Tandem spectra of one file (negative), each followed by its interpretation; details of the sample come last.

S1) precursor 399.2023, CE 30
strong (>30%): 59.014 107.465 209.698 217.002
Ion formula probably C20H31O8-. A better scan would help confirm this. Some main peaks are unassigned, so the spectrum may be mixed. The spectrum may be mixed. It comes off at 363 s.

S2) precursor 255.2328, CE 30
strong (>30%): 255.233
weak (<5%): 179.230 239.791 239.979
Ion formula probably C16H31O2-. A better scan would help confirm this. It comes off at 364 s.

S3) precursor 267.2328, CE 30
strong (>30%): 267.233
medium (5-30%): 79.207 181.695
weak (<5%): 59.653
Ion formula C17H31O2-; adduct and structure open. A better scan would help confirm this. It comes off at 364 s.

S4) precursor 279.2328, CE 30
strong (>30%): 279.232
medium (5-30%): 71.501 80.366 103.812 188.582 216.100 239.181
Ion formula probably C18H31O2-. A better scan would help confirm this. It comes off at 364 s.

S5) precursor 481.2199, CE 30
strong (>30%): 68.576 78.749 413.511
Ion formula probably C22H38ClO9-. Another ion of the same compound would help confirm this. Some main peaks are unassigned, so the spectrum may be mixed. It comes off at 364 s.

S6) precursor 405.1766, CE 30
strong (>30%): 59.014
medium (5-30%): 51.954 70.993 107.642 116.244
Ion formula C18H29O10-; adduct and structure open. A better scan would help confirm this. Confidence 0.95. The spectrum may be mixed. It comes off at 364 s.
Annotated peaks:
59.014 C2H3O2-

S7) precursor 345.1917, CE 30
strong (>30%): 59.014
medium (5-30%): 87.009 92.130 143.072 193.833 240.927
Ion formula C17H29O7-; adduct and structure open. A better scan would help confirm this. Confidence 0.95. The spectrum may be mixed. It comes off at 365 s.
Annotated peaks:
143.072 C7H11O3-
87.009 C3H3O3-
59.014 C2H3O2-

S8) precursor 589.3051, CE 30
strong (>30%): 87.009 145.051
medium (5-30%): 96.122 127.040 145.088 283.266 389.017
Not annotated. It comes off at 365 s.

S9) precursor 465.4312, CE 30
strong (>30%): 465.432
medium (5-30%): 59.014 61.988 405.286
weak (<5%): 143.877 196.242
Ion formula probably C30H57O3-. A better scan would help confirm this. It comes off at 365 s.

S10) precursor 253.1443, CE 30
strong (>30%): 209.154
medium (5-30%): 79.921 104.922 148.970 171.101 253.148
Ion formula probably C14H21O4-. Confidence 0.89. The spectrum may be mixed. It comes off at 366 s.
Annotated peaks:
209.154 C13H21O2- loss of CO2

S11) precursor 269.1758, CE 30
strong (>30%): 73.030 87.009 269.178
Ion formula probably C15H25O4-. A better scan would help confirm this. Confidence 0.89. The spectrum may be mixed. It comes off at 366 s.
Annotated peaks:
269.178 C15H25O4- (precursor)
87.009 C3H3O3-
73.030 C3H5O2-

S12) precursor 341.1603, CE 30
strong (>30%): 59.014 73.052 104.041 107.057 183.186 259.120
Ion formula C17H25O7-; adduct and structure open. A better scan would help confirm this. The spectrum may be mixed. It comes off at 366 s.

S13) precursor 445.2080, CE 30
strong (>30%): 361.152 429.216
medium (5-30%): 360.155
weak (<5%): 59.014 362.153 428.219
Ion formula probably C21H33O10-. A better scan would help confirm this. The spectrum may be mixed. It comes off at 366 s.

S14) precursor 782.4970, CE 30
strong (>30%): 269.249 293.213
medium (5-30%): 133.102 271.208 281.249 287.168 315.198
Ion formula probably C42H73NO10P-. A better scan would help confirm this. Confidence 0.79. It comes off at 366 s.
Annotated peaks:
315.198 C20H27O3-
293.213 C18H29O3-
287.168 C21H21N-•
281.249 C18H33O2-
269.249 C17H33O2-
133.102 C10H13-
Ranked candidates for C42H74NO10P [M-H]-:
CCCCCCCCCCCCCCCCC(=O)OCC(COP(=O)(O)OCCN)OC(=O)CCCC=CCC1C=CC(=O)C1C=CC(O)CCCCC (in silico) (7%)
CCCCCCCCCCCCCCCCC(=O)OC(COC(=O)CCCC=CCC1C=CC(=O)C1C=CC(O)CCCCC)COP(=O)(O)OCCN (in silico) (7%)
not listed (86%)

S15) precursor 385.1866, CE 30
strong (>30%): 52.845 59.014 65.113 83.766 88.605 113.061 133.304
Ion formula probably C19H29O8-. A better scan would help confirm this. The spectrum may be mixed. It comes off at 366 s.

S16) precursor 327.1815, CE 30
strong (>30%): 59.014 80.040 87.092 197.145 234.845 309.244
Ion formula probably C17H27O6-. A better scan would help confirm this. The spectrum may be mixed. It comes off at 366 s.

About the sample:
Species: Caenorhabditis elegans
Acquired on: Thermo Orbitrap ID-X Tribrid
Sample metadata: genotype: osm-8(dr170) ptr-23(dr180) double mutant; time: day 1 adult; medium: NGM plates with OP50, 51 mM NaCl; material: whole worms (day 1 adults); method: negative mode lipidomics, C18; chromatography: Reversed phase; Thermo Accucore Vanquish C18+ UHPLC (100 x 2.1mm, 1.5um)
Title: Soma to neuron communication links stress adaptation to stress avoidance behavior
